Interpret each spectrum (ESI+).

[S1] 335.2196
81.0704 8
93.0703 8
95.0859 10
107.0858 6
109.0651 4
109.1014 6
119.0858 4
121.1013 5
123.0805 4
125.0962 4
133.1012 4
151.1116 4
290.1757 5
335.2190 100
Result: C18H32NaO4+; most likely C18H32O4 as [M+Na]+. No structure assigned. A better scan would help confirm this. RT 5.0 min.

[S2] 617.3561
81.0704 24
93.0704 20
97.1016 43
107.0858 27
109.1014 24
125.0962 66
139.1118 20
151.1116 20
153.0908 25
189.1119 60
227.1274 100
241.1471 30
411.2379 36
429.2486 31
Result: Best ion formula, uncertain: C31H53O12+. RT 5.0 min.

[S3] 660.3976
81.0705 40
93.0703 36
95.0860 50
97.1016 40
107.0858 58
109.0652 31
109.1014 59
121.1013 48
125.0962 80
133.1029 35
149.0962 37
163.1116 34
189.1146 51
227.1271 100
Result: Low-mass fragments fit 109.1014 C8H13+, 107.0858 C8H11+, 97.1016 C7H13+, 95.0860 C7H11+, 81.0705 C6H9+. RT 5.0 min.

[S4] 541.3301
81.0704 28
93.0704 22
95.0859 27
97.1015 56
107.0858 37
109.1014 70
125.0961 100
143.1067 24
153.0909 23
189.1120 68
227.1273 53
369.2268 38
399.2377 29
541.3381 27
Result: Tentative formulas, best first: C28H49N2O6S+ 0.56; C29H50O7P+ 0.26. Low-mass fragments fit 109.1014 C8H13+, 107.0858 C8H11+, 97.1015 C7H13+, 95.0859 C7H11+, 81.0704 C6H9+. RT 5.0 min.

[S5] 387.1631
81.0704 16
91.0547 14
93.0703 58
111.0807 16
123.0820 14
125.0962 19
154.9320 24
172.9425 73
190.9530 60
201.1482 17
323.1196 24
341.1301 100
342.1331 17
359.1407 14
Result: Low-mass fragments fit 111.0807 C7H11O+, 93.0703 C7H9+, 91.0547 C7H7+, 81.0704 C6H9+. RT 5.0 min.

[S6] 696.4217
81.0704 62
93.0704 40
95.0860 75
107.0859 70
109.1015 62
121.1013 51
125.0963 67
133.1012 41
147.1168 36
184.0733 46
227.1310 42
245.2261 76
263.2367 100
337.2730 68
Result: Tentative formulas, best first: C37H63NO9P+ 0.17. Low-mass fragments fit 133.1012 C10H13+, 109.1015 C8H13+, 107.0859 C8H11+, 95.0860 C7H11+, 81.0704 C6H9+. RT 5.0 min.

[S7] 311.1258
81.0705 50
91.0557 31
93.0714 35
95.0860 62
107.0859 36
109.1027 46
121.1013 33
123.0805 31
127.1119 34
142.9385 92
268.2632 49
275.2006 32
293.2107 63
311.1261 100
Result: Low-mass fragments fit 127.1119 C8H15O+, 107.0859 C8H11+, 95.0860 C7H11+, 81.0705 C6H9+. RT 5.0 min.

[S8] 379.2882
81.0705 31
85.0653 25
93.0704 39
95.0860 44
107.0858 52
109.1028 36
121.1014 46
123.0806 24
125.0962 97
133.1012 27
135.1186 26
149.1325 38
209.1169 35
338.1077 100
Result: Low-mass fragments fit 149.1325 C11H17+, 107.0858 C8H11+, 95.0860 C7H11+, 93.0704 C7H9+, 81.0705 C6H9+. RT 5.0 min.

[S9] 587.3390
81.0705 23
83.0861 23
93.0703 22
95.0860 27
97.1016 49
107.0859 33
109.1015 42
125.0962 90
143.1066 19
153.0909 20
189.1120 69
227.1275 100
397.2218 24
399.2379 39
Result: Best ion formula, uncertain: C30H51O11+. RT 5.0 min.

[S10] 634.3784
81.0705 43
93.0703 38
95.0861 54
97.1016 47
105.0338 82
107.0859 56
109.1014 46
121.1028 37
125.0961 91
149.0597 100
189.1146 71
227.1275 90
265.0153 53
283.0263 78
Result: Fragments: 227.1275 C12H19O4+, 149.0597 C9H9O2+, 105.0338 C7H5O+. Best ion formula, uncertain: C31H56NO12+. RT 5.0 min.

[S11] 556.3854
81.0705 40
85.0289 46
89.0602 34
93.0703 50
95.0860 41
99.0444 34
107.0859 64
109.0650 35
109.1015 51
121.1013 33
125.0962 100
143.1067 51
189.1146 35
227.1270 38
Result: Tentative formulas, best first: C30H54NO8+ 0.57. Low-mass fragments fit 143.1067 C8H15O2+, 109.1015 C8H13+, 107.0859 C8H11+, 93.0703 C7H9+, 85.0289 C4H5O2+. RT 5.0 min.

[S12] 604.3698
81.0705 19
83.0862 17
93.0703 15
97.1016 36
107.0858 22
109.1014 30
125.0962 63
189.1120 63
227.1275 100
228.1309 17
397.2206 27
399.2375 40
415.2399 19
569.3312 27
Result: Best ion formula, uncertain: C30H54NO11+. RT 5.0 min.

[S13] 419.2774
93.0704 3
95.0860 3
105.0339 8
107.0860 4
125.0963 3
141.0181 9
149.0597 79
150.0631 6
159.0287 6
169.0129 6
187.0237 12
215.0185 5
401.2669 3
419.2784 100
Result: Tentative formulas, best first: C25H39O5+ 0.61; C23H40NaO5+ 0.11. Under C25H39O5+: peaks explained: 159.0287 C6H7O5+, 149.0597 C9H9O2+, 141.0181 C6H5O4+, 105.0339 C7H5O+. RT 5.0 min.

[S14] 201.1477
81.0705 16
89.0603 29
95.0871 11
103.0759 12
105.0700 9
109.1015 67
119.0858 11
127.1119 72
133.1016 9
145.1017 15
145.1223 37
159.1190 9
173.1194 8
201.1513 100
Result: Tentative formulas, best first: C11H21O3+ 0.30. Low-mass fragments fit 127.1119 C8H15O+, 109.1015 C8H13+, 103.0759 C5H11O2+, 89.0603 C4H9O2+, 81.0705 C6H9+. RT 5.0 min.

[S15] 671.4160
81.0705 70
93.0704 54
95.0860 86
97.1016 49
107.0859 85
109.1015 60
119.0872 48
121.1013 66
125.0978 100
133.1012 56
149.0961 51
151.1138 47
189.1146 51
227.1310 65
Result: Low-mass fragments fit 133.1012 C10H13+, 109.1015 C8H13+, 107.0859 C8H11+, 95.0860 C7H11+, 81.0705 C6H9+. RT 5.0 min.

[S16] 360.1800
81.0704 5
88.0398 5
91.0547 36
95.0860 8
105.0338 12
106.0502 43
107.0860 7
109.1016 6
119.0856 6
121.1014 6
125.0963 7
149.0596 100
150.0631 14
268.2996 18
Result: Best ion formula, uncertain: C20H26NO5+. A better scan would help confirm this. RT 5.0 min.

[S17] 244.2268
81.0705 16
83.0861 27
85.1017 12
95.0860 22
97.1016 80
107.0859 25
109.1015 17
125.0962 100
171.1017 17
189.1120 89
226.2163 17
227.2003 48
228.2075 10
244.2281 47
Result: [M+H]+ of C14H29NO2; a weak lead is N-lauroylethanolamine, CCCCCCCCCCCC(=O)NCCO or something close to it. RT 5.1 min.

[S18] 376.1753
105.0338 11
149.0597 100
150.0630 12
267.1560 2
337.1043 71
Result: Assigned ions: 149.0597 C9H9O2+, 105.0338 C7H5O+. Likely Triethylene glycol dibenzoate, O=C(OCCOCCOCCOC(=O)c1ccccc1)c1ccccc1 (C20H22O6, [M+NH4]+). RT 5.1 min.
Possible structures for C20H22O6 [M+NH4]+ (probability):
  Triethylene glycol dibenzoate, O=C(OCCOCCOCCOC(=O)c1ccccc1)c1ccccc1 0.90
  something else 0.10

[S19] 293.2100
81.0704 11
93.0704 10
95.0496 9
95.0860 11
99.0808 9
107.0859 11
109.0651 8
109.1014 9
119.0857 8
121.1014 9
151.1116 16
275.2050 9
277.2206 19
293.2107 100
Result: Composition C18H29O3+; not identified further. RT 5.1 min.

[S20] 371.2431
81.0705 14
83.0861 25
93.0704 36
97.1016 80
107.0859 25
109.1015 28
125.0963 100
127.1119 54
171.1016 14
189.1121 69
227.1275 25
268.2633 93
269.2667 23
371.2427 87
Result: C20H35O6+; most likely C20H34O6 as [M+H]+. No structure assigned. RT 5.1 min.

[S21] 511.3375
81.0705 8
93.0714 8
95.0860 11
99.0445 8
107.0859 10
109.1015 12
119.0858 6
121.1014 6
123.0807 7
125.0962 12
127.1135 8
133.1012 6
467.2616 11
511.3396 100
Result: Fragments: 109.1015 C8H13+, 95.0860 C7H11+. Best ion formula, uncertain: C30H48NaO5+. RT 5.1 min.

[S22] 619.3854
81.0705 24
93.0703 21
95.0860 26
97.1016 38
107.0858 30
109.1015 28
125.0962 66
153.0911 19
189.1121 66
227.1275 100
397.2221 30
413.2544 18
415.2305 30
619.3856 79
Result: Best ion formula, uncertain: C31H56NO11+. RT 5.1 min.

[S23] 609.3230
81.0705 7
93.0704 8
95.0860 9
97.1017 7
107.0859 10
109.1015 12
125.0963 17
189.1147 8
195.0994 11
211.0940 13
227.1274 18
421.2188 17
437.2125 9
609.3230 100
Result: Best ion formula, uncertain: C30H50NaO11+. RT 5.1 min.

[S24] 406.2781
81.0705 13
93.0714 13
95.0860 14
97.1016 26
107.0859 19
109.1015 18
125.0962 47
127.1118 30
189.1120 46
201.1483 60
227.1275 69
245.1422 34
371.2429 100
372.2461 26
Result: Best ion formula, uncertain: C20H40NO7+. RT 5.1 min.

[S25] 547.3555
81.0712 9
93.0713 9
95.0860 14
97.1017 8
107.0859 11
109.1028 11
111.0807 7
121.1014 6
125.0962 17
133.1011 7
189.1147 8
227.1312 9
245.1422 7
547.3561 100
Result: Low-mass fragments fit 133.1011 C10H13+, 111.0807 C7H11O+, 107.0859 C8H11+, 97.1017 C7H13+, 95.0860 C7H11+. RT 5.1 min.

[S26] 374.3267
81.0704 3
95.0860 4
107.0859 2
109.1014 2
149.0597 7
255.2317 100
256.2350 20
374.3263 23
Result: [M]+ of C21H44NO4; probably bis(2-hydroxyethyl)-methyl-(2-tetradecanoyloxyethyl)azanium, CCCCCCCCCCCCCC(=O)OCC[N+](C)(CCO)CCO or a near isomer. RT 5.1 min.
Possible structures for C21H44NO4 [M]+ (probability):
  bis(2-hydroxyethyl)-methyl-(2-tetradecanoyloxyethyl)azanium, CCCCCCCCCCCCCC(=O)OCC[N+](C)(CCO)CCO 0.72
  something else 0.28

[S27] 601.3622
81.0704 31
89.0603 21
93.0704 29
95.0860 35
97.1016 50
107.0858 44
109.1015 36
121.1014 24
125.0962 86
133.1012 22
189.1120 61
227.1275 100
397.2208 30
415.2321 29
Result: Low-mass fragments fit 109.1015 C8H13+, 107.0858 C8H11+, 97.1016 C7H13+, 95.0860 C7H11+, 81.0704 C6H9+. RT 5.1 min.

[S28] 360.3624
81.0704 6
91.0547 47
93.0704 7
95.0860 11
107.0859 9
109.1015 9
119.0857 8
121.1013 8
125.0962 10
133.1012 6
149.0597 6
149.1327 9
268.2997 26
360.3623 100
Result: Peaks explained: 268.2997 C18H38N+, 107.0859 C8H11+, 95.0860 C7H11+, 91.0547 C7H7+. [M]+ of C25H46N; a weak lead is Cetalkonium, CCCCCCCCCCCCCCCC[N+](C)(C)Cc1ccccc1 or something close to it. RT 5.1 min.
Possible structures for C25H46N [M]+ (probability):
  Cetalkonium, CCCCCCCCCCCCCCCC[N+](C)(C)Cc1ccccc1 0.58
  something else 0.42

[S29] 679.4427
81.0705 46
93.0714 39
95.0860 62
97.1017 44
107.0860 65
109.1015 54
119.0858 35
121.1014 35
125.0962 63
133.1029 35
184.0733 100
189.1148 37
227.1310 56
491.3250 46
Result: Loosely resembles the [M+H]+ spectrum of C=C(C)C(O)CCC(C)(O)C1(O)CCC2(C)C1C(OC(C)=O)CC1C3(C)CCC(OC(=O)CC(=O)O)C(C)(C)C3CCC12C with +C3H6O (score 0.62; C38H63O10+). Low-mass fragments fit 109.1015 C8H13+, 107.0860 C8H11+, 97.1017 C7H13+, 95.0860 C7H11+, 81.0705 C6H9+. RT 5.1 min.

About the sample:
Sample origin: Homo sapiens
Instrument: Q Exactive
Preparation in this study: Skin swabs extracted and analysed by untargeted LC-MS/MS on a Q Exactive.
Sample: material: skin swab
Study: MS Person Group 2
Tags: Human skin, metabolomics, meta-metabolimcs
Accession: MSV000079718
